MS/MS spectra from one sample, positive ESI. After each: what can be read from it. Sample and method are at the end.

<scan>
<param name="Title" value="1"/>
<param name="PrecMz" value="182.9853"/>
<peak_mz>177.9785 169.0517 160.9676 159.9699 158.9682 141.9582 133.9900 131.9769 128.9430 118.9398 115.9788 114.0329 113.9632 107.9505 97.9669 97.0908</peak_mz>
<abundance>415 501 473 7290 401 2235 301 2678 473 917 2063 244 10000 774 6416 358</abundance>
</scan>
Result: Reads as inorganic or metal-containing ion. RT = 627 s

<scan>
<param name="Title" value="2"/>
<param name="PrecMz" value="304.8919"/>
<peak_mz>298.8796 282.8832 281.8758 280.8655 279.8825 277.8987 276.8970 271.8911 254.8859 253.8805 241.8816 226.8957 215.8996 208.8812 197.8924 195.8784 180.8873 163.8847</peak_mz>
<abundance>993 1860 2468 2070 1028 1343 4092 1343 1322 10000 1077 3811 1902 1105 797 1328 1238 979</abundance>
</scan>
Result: Reads as inorganic or metal-containing ion. RT = 628 s

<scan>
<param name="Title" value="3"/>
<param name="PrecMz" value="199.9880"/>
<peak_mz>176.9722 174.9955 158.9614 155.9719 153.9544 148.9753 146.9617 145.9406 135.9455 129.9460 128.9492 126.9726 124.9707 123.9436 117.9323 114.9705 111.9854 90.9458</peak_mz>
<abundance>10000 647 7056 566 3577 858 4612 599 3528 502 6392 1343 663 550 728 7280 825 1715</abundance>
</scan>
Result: Reads as inorganic or metal-containing ion. RT = 628 s

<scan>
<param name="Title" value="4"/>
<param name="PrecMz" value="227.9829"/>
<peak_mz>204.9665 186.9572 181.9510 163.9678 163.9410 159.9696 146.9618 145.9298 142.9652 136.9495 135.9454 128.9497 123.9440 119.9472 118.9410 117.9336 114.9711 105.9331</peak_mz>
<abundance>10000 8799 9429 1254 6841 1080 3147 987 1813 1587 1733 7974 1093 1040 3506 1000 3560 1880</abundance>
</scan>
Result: Reads as inorganic or metal-containing ion. RT = 628 s

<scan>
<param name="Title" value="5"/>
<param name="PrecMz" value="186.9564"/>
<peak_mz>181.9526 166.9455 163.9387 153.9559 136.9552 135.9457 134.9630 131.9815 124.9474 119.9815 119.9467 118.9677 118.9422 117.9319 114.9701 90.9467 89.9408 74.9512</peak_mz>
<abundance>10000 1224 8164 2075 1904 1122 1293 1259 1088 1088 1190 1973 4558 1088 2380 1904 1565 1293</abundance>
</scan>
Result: Reads as inorganic or metal-containing ion. RT = 628 s

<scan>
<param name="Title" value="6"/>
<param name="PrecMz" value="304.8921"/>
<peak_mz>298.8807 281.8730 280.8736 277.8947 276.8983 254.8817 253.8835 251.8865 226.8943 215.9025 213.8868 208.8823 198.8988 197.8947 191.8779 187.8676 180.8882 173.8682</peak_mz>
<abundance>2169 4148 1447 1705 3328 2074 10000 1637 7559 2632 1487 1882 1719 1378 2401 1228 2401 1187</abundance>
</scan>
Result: Reads as inorganic or metal-containing ion. RT = 629 s

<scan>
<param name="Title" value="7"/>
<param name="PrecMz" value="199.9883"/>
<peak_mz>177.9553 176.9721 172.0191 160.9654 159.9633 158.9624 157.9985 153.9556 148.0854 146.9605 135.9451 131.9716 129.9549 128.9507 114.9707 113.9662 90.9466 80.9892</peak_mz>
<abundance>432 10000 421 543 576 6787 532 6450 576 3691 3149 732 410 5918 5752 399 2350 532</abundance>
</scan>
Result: Reads as inorganic or metal-containing ion. RT = 629 s

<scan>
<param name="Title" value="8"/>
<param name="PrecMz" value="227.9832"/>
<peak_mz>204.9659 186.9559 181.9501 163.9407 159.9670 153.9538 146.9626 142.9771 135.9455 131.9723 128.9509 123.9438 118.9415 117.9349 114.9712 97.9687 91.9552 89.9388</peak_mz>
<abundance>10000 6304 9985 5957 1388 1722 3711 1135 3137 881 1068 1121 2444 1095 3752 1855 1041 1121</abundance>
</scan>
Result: Reads as inorganic or metal-containing ion. RT = 629 s

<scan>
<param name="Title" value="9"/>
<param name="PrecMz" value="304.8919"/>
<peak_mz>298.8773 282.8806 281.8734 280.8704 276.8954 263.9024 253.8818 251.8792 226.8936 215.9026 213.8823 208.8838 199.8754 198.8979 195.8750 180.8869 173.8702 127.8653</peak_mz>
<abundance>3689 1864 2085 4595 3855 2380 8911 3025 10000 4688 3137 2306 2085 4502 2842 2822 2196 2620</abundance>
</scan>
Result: Reads as inorganic or metal-containing ion. This scan alone may not settle the call. RT = 629 s

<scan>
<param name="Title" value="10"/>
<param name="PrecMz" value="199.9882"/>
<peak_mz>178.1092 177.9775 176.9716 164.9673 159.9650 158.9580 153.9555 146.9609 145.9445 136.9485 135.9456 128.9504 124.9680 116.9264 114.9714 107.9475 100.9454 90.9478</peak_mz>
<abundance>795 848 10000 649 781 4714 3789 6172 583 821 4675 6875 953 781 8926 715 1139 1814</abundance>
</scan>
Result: Reads as inorganic or metal-containing ion. RT = 630 s

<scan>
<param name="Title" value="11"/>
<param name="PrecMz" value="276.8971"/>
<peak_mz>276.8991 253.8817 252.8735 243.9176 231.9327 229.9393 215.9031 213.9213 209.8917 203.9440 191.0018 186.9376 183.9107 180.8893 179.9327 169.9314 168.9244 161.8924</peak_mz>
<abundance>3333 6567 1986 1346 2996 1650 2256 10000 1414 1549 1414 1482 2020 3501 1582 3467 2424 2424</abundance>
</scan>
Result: Reads as inorganic or metal-containing ion. RT = 631 s

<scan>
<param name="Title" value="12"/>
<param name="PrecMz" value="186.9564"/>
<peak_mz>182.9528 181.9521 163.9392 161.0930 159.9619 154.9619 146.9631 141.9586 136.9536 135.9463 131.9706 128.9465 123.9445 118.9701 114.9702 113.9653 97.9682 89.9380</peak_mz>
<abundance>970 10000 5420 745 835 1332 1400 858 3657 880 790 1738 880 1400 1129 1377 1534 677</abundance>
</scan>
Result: Reads as inorganic or metal-containing ion. RT = 631 s

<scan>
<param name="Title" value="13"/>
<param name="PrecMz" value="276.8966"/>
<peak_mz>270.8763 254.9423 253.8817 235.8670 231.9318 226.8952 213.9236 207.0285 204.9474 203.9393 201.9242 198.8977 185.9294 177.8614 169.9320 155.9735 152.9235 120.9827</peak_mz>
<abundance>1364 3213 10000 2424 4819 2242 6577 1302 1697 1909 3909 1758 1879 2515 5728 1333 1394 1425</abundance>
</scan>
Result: Reads as inorganic or metal-containing ion. RT = 631 s

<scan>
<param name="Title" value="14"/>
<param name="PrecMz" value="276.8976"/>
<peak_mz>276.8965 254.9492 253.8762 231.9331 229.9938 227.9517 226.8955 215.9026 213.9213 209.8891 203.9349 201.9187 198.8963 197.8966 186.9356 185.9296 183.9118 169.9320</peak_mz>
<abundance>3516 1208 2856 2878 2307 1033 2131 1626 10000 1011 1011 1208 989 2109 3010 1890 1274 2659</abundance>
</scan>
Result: Reads as inorganic or metal-containing ion. RT = 632 s

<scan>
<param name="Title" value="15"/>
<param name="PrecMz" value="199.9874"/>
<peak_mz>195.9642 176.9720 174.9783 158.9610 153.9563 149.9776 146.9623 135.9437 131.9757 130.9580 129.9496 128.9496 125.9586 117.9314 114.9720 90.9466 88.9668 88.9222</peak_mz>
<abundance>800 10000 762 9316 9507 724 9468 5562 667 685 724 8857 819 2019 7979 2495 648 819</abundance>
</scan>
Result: Reads as inorganic or metal-containing ion. RT = 633 s

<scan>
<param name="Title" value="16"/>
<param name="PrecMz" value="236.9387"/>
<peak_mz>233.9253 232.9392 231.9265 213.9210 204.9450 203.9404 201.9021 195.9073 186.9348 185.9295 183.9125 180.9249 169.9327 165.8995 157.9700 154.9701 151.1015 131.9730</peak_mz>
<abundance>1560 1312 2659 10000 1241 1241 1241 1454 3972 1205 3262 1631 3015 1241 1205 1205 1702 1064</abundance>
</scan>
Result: Reads as inorganic or metal-containing ion. RT = 633 s

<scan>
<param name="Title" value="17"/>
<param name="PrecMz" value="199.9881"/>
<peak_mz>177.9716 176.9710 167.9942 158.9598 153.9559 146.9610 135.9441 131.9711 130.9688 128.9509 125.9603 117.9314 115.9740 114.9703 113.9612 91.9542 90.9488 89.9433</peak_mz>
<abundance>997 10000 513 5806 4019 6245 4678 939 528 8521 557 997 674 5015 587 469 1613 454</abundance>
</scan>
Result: Reads as inorganic or metal-containing ion. RT = 634 s

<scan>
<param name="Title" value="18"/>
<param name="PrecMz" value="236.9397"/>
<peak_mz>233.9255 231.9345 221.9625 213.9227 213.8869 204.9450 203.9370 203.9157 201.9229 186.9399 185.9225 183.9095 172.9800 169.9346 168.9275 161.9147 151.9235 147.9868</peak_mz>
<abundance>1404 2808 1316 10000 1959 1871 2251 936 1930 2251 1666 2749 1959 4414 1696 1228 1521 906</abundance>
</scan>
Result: Reads as inorganic or metal-containing ion. RT = 634 s

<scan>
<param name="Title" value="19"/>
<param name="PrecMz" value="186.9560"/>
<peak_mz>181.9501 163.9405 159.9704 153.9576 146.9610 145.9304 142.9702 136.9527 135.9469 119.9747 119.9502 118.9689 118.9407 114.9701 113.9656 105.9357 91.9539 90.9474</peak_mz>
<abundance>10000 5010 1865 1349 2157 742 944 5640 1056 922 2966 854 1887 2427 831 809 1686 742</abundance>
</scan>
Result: Reads as inorganic or metal-containing ion. RT = 636 s

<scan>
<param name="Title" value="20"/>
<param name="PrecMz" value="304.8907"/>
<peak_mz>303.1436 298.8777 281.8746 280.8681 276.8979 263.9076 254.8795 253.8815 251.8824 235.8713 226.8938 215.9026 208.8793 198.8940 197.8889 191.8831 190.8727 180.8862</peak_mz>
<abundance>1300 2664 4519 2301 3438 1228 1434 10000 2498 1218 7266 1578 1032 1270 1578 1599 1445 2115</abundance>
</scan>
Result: Reads as inorganic or metal-containing ion. RT = 637 s

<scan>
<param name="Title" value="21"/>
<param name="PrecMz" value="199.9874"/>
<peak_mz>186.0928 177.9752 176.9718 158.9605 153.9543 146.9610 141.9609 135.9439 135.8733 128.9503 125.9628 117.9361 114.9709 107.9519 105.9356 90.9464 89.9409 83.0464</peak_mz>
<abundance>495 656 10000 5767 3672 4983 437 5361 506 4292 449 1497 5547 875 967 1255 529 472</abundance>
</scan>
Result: Reads as inorganic or metal-containing ion. RT = 637 s

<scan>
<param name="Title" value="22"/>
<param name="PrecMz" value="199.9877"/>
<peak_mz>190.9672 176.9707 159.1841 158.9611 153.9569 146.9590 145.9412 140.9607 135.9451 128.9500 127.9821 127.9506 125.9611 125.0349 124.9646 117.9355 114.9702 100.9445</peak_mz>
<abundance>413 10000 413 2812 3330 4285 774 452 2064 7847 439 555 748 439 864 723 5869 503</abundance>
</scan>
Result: Reads as inorganic or metal-containing ion. RT = 639 s

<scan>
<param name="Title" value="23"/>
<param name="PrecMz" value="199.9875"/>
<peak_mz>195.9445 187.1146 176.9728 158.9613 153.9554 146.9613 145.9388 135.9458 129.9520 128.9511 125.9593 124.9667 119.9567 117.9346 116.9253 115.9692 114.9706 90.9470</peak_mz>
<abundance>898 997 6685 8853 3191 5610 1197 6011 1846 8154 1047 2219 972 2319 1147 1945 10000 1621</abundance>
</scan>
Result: Reads as inorganic or metal-containing ion. RT = 640 s

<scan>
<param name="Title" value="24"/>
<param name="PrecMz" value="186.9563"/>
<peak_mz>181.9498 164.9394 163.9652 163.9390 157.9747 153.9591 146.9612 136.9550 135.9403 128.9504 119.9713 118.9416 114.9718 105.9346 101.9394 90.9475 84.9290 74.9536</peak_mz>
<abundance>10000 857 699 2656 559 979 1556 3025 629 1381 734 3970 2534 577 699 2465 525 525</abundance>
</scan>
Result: Reads as inorganic or metal-containing ion. RT = 641 s

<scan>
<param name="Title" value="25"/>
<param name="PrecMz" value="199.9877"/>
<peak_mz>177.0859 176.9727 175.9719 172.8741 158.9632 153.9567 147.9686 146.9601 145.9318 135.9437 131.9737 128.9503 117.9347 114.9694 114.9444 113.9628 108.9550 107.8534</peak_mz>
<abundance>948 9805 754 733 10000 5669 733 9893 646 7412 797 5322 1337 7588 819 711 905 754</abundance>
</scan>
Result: Reads as inorganic or metal-containing ion. RT = 641 s

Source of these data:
Sample origin: Homo sapiens
Acquired on: maXis
Study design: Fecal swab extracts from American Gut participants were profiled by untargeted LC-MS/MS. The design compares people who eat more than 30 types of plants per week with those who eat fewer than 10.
Extract: 90% ethanol-water
Material: feces (swab extract)
Project: AMG Veg 500 09222016
